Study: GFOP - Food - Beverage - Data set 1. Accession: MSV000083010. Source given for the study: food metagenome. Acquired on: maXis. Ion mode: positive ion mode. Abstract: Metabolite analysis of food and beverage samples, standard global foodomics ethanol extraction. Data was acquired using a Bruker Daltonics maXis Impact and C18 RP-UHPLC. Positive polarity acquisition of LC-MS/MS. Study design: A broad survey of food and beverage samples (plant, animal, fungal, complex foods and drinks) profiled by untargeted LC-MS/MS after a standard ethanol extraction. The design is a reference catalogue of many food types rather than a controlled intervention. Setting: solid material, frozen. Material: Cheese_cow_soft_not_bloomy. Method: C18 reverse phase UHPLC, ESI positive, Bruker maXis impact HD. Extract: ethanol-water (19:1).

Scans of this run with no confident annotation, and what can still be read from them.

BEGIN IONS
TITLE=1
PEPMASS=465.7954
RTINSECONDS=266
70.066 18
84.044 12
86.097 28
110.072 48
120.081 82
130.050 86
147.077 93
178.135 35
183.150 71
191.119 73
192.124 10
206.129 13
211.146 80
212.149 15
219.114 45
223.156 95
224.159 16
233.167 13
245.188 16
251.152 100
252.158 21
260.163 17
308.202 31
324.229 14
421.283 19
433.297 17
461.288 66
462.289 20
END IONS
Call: By mass alone: 130.050 C5H8NO3+, 120.081 C8H10N+, 86.097 C5H12N+, 84.044 C4H6NO+. Commonly read as 120.081 (phenylalanine immonium), 86.097 (leucine or isoleucine immonium), though other structures fit.

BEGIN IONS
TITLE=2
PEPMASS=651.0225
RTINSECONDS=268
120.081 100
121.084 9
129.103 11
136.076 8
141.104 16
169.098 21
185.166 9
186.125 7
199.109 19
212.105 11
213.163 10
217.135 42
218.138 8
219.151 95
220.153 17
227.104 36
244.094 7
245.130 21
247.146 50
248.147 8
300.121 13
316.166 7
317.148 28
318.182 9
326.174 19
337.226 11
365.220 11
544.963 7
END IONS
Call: By mass alone: 136.076 C8H10NO+, 129.103 C6H13N2O+, 120.081 C8H10N+. Commonly read as 120.081 (phenylalanine immonium), though other structures fit.

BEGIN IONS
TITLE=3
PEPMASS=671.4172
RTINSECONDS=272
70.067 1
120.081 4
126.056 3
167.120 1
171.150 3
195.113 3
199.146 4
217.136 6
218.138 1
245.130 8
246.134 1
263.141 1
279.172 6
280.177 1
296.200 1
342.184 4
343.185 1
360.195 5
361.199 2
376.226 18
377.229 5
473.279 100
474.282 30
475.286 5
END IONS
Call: [M+H]+ of C35H54N6O7; a weak lead is CC(C)CC(NC(=O)C(Cc1ccccc1)NC(=O)C1CCCN1C(=O)C1CCCN1C(=O)C(NC(=O)C(N)C(C)C)C(C)C)C(=O)O or something close to it. Class: Polypeptides. (p = 0.58).
Annotated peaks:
- m/z 120.081 C8H10N+
- m/z 473.279 C27H39NO6+•
Chance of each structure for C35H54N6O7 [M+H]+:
- CC(C)CC(NC(=O)C(Cc1ccccc1)NC(=O)C1CCCN1C(=O)C1CCCN1C(=O)C(NC(=O)C(N)C(C)C)C(C)C)C(=O)O: 58%
- CCC(C)C(NC(=O)C(Cc1ccccc1)NC(=O)C1CCCN1C(=O)C1CCCN1C(=O)C(NC(=O)C(N)C(C)C)C(C)C)C(=O)O (in silico): 5%
- none of these: 37%

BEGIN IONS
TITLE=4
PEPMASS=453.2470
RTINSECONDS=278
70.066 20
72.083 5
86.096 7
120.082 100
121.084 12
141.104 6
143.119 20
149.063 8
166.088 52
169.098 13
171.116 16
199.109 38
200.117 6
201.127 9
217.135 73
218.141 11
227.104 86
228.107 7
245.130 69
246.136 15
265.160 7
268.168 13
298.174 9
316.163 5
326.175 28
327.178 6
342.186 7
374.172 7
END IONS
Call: Composition C23H34N4NaO4+; not identified further. Another ion of the same compound would help confirm this.

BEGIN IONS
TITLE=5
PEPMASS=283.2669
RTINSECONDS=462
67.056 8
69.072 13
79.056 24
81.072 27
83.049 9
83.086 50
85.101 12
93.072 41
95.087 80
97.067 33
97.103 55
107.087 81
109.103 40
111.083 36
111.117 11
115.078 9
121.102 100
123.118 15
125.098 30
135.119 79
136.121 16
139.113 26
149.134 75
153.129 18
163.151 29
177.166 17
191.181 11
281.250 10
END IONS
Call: By mass alone: 83.049 C5H7O+.

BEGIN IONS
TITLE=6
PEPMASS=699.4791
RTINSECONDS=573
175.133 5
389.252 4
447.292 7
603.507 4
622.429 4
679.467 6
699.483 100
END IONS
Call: Ion formula probably C39H70O8P+. What was isolated is the M+2 isotope of that ion.

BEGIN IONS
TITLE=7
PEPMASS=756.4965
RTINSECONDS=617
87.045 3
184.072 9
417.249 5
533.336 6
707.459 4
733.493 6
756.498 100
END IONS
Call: Ion formula probably C44H71NO7P+. A better scan would help confirm this.

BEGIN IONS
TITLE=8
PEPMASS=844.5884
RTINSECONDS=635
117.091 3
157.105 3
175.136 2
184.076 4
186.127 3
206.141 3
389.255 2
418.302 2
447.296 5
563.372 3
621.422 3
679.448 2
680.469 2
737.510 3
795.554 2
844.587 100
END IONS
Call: Ion formula probably C49H83NO8P+. A better scan would help confirm this. (p = 0.59).
Annotated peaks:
- m/z 117.091 C6H13O2+
- m/z 175.136 C12H17N+•
- m/z 184.076 C12H10NO+
- m/z 389.255 C23H35NO4+•
- m/z 737.510 C42H74O8P+ loss of C7H9N
- m/z 795.554 C48H78NO6P+•
- m/z 844.587 C49H83NO8P+ precursor
